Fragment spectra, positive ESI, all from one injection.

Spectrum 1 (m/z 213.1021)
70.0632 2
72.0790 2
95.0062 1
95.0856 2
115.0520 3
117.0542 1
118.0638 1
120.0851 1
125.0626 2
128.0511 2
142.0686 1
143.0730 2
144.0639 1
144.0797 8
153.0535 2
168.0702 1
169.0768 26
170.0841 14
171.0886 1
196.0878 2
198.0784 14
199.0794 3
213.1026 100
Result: Ion C13H13N2O+, likely [M+H]+ of C13H12N2O; structure open. A better scan would help confirm this. (p = 0.90). tR 21.5 min.
Structure candidates for C13H12N2O [M+H]+, most likely first: Harmine, COc1ccc2c(c1)[nH]c1c(C)nccc12 (0.23); 6-Methoxyharman, COc1ccc2[nH]c3c(C)nccc3c2c1 (0.14); none of these (0.63)
Fragment ions: 169.0768 = C11H9N2+; 170.0841 = C11H10N2+•; 198.0784 = C12H10N2O+•; 213.1026 = precursor

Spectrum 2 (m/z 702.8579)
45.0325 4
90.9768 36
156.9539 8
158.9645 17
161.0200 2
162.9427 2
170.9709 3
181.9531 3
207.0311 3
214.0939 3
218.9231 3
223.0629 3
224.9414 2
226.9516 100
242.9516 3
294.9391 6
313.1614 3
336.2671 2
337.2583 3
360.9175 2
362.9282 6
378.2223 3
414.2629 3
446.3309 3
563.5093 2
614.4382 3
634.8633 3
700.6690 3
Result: Reads as salt cluster ion (C7H14O21P2Na9+). A better scan would help confirm this. (p = 0.80). tR 21.6 min.

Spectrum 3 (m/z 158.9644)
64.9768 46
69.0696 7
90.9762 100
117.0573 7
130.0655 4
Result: Likely inorganic or metal-containing ion. (p = 0.80). tR 21.7 min.

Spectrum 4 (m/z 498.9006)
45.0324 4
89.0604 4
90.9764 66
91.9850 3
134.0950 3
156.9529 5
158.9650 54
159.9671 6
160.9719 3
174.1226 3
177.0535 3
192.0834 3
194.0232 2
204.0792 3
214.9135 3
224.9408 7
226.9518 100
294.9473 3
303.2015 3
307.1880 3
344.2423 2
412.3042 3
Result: Reads as salt cluster ion (C7H3O10F6Na6+). (p = 0.96). tR 21.7 min.

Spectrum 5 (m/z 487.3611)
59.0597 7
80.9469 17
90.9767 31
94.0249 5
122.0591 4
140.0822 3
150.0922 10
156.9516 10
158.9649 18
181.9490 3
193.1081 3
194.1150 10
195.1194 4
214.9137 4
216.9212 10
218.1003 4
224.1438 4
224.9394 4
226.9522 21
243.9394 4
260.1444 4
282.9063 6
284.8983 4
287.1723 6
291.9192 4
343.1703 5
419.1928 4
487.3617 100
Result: Low-mass fragments fit 150.0922 C9H12NO+, 140.0822 C6H10N3O+, 59.0597 C2H7N2+. tR 21.7 min.

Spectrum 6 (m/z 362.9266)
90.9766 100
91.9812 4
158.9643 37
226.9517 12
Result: Reads as salt cluster ion (C5H5O10Na6+). (p = 0.94). tR 21.7 min.

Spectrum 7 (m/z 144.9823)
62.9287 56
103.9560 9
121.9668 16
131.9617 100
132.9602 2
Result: Likely inorganic or metal-containing ion. (p = 0.80). tR 21.8 min.

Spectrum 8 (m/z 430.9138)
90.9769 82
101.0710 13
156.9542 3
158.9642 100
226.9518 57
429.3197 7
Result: Reads as salt cluster ion (C6H6O12Na7+). (p = 0.84). tR 21.8 min.

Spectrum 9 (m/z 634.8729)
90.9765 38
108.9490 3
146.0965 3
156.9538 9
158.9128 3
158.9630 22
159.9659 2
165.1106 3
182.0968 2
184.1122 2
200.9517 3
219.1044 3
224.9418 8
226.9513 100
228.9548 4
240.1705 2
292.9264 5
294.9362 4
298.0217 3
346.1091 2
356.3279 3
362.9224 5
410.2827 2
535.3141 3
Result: Likely inorganic or metal-containing ion. (p = 0.80). tR 21.8 min.

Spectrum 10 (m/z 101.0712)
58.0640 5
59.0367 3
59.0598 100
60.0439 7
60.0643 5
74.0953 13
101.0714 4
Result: Ion C4H9N2O+, likely [M+H]+ of C4H8N2O; structure open. Class: Carboxylic acids and derivatives. (p = 0.82). tR 21.9 min.
Structure candidates for C4H8N2O [M+H]+, most likely first: N-(1-aminoethylidene)acetamide, CC(=O)N=C(C)N (0.20); N-(methyliminomethyl)acetamide, CN=CNC(C)=O (0.05); none of these (0.75)
Fragment ions: 59.0598 = C2H7N2+; 60.0439 = C2H6NO+; 101.0714 = precursor

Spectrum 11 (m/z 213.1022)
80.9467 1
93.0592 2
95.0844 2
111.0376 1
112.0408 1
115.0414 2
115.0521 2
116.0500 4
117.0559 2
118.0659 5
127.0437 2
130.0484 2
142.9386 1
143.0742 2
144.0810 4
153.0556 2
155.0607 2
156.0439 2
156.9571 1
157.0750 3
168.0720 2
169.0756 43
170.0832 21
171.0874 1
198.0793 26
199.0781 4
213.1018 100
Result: [M+H]+ of C13H12N2O, probably Harmine, COc1ccc2c(c1)[nH]c1c(C)nccc12. Class: Harmala alkaloids. (p = 0.85). tR 21.9 min.
Structure candidates for C13H12N2O [M+H]+, most likely first: Harmine, COc1ccc2c(c1)[nH]c1c(C)nccc12 (0.85); none of these (0.15)
Fragment ions: 116.0500 = C8H6N+; 118.0659 = C8H8N+; 144.0810 = C10H10N+; 155.0607 = C10H7N2+; 169.0756 = C11H9N2+; 170.0832 = C11H10N2+•; 198.0793 = C12H10N2O+•; 213.1018 = precursor

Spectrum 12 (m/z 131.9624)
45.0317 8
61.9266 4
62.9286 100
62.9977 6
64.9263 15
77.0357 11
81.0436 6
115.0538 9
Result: Likely inorganic or metal-containing ion. A better scan would help confirm this. (p = 0.72). tR 22.0 min.

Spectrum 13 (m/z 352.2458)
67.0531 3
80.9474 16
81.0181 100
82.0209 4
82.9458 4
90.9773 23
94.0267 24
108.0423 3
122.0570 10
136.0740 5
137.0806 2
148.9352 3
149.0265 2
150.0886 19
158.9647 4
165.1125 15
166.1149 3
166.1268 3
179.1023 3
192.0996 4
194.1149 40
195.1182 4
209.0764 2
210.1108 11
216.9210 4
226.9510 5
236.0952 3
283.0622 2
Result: Ion C18H35NNaO4+, likely [M+Na]+ of C18H35NO4; structure open. (p = 0.74). tR 22.0 min.
Structure candidates for C18H35NO4 [M+Na]+, most likely first: CCCCCCCCC1OOC(CCCCCCCC(N)=O)O1 (in silico) (0.19); none of these (0.81)
Fragment ions: 81.0181 = CH5O4+; 94.0267 = C3H5NNaO+; 122.0570 = C5H9NNaO+; 136.0740 = C6H11NNaO+; 150.0886 = C7H13NNaO+; 165.1125 = C7H17O4+; 194.1149 = C9H17NNaO2+; 210.1108 = C9H17NNaO3+

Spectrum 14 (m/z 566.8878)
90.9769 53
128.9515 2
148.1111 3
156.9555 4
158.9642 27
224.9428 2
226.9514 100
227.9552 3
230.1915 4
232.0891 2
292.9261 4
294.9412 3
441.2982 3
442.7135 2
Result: Likely inorganic or metal-containing ion. (p = 0.80). tR 22.1 min.

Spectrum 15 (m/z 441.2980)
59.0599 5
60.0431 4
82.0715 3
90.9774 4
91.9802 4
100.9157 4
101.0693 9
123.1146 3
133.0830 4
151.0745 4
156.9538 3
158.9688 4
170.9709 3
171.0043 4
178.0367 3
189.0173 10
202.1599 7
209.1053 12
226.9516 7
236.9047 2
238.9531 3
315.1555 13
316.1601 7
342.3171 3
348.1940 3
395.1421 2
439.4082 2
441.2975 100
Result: Tentative composition C26H42NaO4+. tR 22.1 min.

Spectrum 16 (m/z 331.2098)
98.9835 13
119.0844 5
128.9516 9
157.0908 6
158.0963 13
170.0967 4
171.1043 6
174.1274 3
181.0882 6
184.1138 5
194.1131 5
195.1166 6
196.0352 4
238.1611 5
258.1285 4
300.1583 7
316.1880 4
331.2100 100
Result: Low-mass fragments fit 174.1274 C12H16N+. tR 22.2 min.

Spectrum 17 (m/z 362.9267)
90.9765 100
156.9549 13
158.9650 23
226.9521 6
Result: Likely inorganic or metal-containing ion. (p = 0.80). tR 22.2 min.

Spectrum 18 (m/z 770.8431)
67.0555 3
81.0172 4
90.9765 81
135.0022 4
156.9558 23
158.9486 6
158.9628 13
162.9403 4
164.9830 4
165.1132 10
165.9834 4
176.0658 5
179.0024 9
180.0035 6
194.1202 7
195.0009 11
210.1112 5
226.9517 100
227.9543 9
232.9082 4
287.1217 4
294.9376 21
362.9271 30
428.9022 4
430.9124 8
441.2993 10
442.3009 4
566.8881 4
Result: Reads as salt cluster ion (C8H15O23P2Na10+). (p = 0.74). tR 22.2 min.

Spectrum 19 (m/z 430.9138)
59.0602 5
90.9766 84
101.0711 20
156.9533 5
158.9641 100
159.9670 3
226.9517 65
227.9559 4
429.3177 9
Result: Reads as salt cluster ion (C6H6O12Na7+). (p = 0.84). tR 22.2 min.

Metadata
Source: Pseudomonas aeruginosa
Acquired on: timsTOF Pro
Preparation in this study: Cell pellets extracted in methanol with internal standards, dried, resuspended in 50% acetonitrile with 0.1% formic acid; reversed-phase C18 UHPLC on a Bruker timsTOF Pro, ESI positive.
Medium: LB medium
Extract: methanol
Material: bacterial cell pellet
Time: grown to OD600 about 2
Strain: isolate ZG302383
Method: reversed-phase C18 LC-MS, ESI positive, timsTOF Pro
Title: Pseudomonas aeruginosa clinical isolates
